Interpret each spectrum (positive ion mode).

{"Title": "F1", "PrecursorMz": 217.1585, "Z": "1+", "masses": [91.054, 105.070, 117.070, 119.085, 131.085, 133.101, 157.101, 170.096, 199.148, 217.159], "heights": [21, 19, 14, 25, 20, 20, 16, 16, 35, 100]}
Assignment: Precursor loses H2O to 199.148. Low-mass fragments fit 157.101 C12H13+, 133.101 C10H13+, 131.085 C10H11+, 119.085 C9H11+, 117.070 C9H9+, 105.070 C8H9+, 91.054 C7H7+. Possible markers: 91.054 (benzyl or tropylium). RT = 4.3 min

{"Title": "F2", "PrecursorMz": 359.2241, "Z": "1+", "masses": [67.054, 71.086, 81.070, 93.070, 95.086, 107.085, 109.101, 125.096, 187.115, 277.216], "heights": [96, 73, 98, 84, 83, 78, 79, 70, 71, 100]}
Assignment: Ion formula probably C22H31O4+. Estimated probability 0.78. RT = 4.3 min.
Peak assignments: 277.216 C18H29O2+ loss of C4H2O2; 125.096 C8H13O+; 109.101 C8H13+; 107.085 C8H11+; 95.086 C7H11+; 93.070 C7H9+; 81.070 C6H9+; 71.086 C5H11+; 67.054 C5H7+

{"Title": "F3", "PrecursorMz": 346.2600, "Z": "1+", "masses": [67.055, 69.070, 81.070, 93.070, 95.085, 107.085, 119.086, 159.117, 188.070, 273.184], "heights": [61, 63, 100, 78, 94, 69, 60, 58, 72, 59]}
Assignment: Ion formula probably C18H36NO5+. Estimated probability 0.85. RT = 4.5 min.
Peak assignments: 159.117 C12H15+; 119.086 C9H11+; 107.085 C8H11+; 95.085 C7H11+; 93.070 C7H9+; 81.070 C6H9+; 69.070 C5H9+; 67.055 C5H7+

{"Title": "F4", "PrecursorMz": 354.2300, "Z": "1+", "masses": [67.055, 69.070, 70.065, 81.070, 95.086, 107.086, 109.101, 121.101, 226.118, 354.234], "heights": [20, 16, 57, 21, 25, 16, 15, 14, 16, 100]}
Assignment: Low-mass fragments fit 121.101 C9H13+, 109.101 C8H13+, 107.086 C8H11+, 95.086 C7H11+, 81.070 C6H9+, 70.065 C4H8N+, 69.070 C5H9+, 67.055 C5H7+. Possible markers: 70.065 (proline immonium). Ranked ion formulas (unconfirmed): C16H36NO5S+ (score 0.14, explains 85%). RT = 4.5 min

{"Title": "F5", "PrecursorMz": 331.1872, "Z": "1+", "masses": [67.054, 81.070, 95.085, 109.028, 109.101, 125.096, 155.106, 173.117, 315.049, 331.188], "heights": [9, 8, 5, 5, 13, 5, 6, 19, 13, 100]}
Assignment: Low-mass fragments fit 173.117 C9H17O3+, 155.106 C9H15O2+, 125.096 C8H13O+, 109.101 C8H13+, 109.028 C6H5O2+, 95.085 C7H11+, 81.070 C6H9+, 67.054 C5H7+. RT = 4.4 min

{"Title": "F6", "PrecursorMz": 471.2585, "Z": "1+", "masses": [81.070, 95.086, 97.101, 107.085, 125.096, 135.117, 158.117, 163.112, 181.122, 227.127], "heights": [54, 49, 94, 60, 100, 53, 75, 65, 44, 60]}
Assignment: Low-mass fragments fit 163.112 C11H15O+, 158.117 C8H16NO2+, 135.117 C10H15+, 125.096 C8H13O+, 107.085 C8H11+, 97.101 C7H13+, 95.086 C7H11+, 81.070 C6H9+. RT = 4.6 min

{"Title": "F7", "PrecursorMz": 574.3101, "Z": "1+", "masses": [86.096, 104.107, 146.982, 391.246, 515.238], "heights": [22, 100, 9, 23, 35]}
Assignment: A weak lead: LPC 18:2;O2, C26H50NO9P, [M+Na]+. Estimated probability 0.79. RT = 4.5 min.
Peak assignments: 515.238 C23H41NaO9P+ loss of C3H9N; 391.246 C21H36NaO5+; 146.982 C2H5NaO4P+; 104.107 C5H14NO+; 86.096 C5H12N+

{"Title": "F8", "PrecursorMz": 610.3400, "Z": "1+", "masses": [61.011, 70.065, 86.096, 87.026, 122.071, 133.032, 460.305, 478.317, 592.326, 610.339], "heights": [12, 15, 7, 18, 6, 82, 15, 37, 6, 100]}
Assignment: Low-mass fragments fit 122.071 C6H8N3+, 86.096 C5H12N+, 70.065 C4H8N+. Possible markers: 70.065 (proline immonium). RT = 4.5 min

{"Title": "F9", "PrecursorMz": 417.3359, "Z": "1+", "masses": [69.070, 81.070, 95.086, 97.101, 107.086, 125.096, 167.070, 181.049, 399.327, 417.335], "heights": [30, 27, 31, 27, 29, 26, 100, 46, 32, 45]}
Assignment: Likely formula C27H44O3 ([M+H]+, ion C27H45O3+). Estimated probability 0.76. RT = 4.5 min.
Peak assignments: 417.335 C27H45O3+ (precursor); 399.327 C27H43O2+ loss of H2O; 167.070 C9H11O3+; 125.096 C8H13O+; 107.086 C8H11+; 97.101 C7H13+; 95.086 C7H11+; 81.070 C6H9+; 69.070 C5H9+
Candidates for C27H44O3 [M+H]+, with the chance of each: Calcitriol, C=C1C(=CC=C2CCCC3(C)C2CCC3C(C)CCCC(C)(C)O)CC(O)CC1O, p=32%; Secalciferol, C=C1CCC(O)CC1=CC=C1CCCC2(C)C1CCC2C(C)CCC(O)C(C)(C)O, p=8%; Tacalcitol, C=C1C(=CC=C2CCCC3(C)C2CCC3C(C)CCC(O)C(C)C)CC(O)CC1O, p=7%; none of these, p=53%

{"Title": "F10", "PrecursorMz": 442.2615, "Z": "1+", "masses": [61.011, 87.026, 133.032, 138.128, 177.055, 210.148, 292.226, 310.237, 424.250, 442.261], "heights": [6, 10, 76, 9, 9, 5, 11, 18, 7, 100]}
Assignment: Likely formula C23H39NO5S ([M+H]+, ion C23H40NO5S+). Estimated probability 0.71. RT = 4.5 min.
Peak assignments: 442.261 C23H40NO5S+ (precursor); 424.250 C23H38NO4S+ loss of H2O; 310.237 C18H32NO3+; 292.226 C18H30NO2+; 210.148 C12H20NO2+; 177.055 C10H9O3+; 138.128 C9H16N+; 133.032 C5H9O2S+; 87.026 C4H7S+; 61.011 C2H5S+

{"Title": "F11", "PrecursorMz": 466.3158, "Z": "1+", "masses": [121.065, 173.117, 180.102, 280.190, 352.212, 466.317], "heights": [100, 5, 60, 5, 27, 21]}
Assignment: Ion formula probably C26H44NO6+. Estimated probability 0.51. RT = 4.3 min.
Peak assignments: 466.317 C26H44NO6+ (precursor); 352.212 C19H30NO5+; 280.190 C16H26NO3+; 180.102 C10H14NO2+; 173.117 C9H17O3+; 121.065 C8H9O+

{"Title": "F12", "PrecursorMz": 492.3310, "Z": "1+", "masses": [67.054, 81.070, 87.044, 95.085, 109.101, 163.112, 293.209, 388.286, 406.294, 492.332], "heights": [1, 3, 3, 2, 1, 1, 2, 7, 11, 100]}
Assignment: Ion formula probably C28H46NO6+. Estimated probability 0.85. RT = 4.5 min.
Peak assignments: 492.332 C28H46NO6+ (precursor); 406.294 C24H40NO4+ loss of C4H6O2; 163.112 C11H15O+; 109.101 C8H13+; 95.085 C7H11+; 87.044 C4H7O2+; 81.070 C6H9+; 67.054 C5H7+

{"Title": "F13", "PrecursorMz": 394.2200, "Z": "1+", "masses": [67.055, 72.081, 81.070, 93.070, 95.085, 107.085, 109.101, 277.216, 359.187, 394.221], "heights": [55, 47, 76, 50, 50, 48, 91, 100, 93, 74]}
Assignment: Low-mass fragments fit 109.101 C8H13+, 107.085 C8H11+, 95.085 C7H11+, 93.070 C7H9+, 81.070 C6H9+, 72.081 C4H10N+, 67.055 C5H7+. RT = 4.5 min

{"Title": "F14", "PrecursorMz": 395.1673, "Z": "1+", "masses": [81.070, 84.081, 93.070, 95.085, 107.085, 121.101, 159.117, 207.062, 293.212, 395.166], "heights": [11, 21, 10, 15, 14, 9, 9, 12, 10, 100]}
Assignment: Low-mass fragments fit 159.117 C12H15+, 121.101 C9H13+, 107.085 C8H11+, 95.085 C7H11+, 93.070 C7H9+, 84.081 C5H10N+, 81.070 C6H9+. Possible markers: 84.081 (lysine or pipecolate immonium). RT = 4.3 min

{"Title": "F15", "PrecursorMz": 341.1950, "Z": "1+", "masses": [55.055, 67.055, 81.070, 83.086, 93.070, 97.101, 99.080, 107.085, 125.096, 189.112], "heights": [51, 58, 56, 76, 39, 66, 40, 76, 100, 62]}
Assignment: Low-mass fragments fit 125.096 C8H13O+, 107.085 C8H11+, 99.080 C6H11O+, 97.101 C7H13+, 93.070 C7H9+, 83.086 C6H11+, 81.070 C6H9+, 67.055 C5H7+, 55.055 C4H7+. RT = 4.4 min

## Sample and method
Source given for the study: C57BL/6N
MS platform: Q Exactive
Sample metadata: method: C18 reverse phase, positive mode, Q Exactive; material: control food; extract: methanol-water (1:1); latitude and longitude as deposited: 42.06 N, 87.67 W; time: necropsy
Project: ONR Primary - Stool
Accession: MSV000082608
